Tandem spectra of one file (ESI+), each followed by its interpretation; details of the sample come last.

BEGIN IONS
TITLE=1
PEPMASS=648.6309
630.631 3
283.287 4
282.277 15 C18H36NO+
265.273 20
264.268 100 C18H34N+
253.263 3
252.266 12 C17H34N+
END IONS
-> Tentatively the lipid Cer 42:2;O2 (C42H81NO3, [M+H]+). Eluted at 11.4 min.

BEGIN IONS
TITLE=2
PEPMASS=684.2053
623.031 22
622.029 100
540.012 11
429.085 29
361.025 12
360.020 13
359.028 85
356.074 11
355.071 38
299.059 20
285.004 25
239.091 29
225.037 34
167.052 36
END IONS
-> Likely siloxane background ion. Eluted at 13.7 min.

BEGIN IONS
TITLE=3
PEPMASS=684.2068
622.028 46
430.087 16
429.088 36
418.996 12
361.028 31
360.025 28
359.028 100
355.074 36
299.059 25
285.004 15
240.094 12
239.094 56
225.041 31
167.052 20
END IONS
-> Likely siloxane background ion. Eluted at 12.6 min.

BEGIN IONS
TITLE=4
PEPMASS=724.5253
669.380 12
545.455 12 C35H61O4+
523.478 13
365.234 8
364.246 9 C21H34NO4+
362.271 12
361.269 33 C23H37O3+
279.278 10
203.182 8
185.071 16
184.072 100 C5H15NO4P+
164.993 10 C4H6O5P+
146.981 39
135.119 13
END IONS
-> Ion formula probably C41H75NO7P+. Eluted at 12.0 min.

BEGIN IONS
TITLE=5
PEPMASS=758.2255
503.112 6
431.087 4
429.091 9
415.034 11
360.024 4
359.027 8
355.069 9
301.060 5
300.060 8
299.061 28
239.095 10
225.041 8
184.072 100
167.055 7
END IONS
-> Likely siloxane background ion. Eluted at 12.8 min.

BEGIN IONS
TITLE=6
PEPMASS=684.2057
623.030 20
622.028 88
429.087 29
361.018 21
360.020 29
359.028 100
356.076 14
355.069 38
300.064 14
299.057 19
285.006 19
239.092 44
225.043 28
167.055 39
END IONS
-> Likely siloxane background ion. Eluted at 13.2 min.

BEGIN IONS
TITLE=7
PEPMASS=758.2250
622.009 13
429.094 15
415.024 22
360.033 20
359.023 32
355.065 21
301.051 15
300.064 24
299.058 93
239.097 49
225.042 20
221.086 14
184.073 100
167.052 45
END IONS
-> Likely siloxane background ion. Eluted at 13.2 min.

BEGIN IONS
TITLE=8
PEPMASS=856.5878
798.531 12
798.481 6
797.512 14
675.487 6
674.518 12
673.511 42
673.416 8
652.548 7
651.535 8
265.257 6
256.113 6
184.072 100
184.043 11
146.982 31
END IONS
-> Ion formula probably C48H84NNaO8P+. This scan alone may not settle the call. Eluted at 11.3 min.

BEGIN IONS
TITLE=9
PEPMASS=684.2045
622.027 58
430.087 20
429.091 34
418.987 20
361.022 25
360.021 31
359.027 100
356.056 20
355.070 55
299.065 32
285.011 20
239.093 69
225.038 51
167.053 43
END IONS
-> Likely siloxane background ion. Eluted at 12.7 min.

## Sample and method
Source given for the study: animalia
Instrument: maXis
Preparation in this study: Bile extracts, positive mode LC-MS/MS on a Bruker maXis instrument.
Material: bile
Method: positive mode LC-MS/MS, maXis
Project: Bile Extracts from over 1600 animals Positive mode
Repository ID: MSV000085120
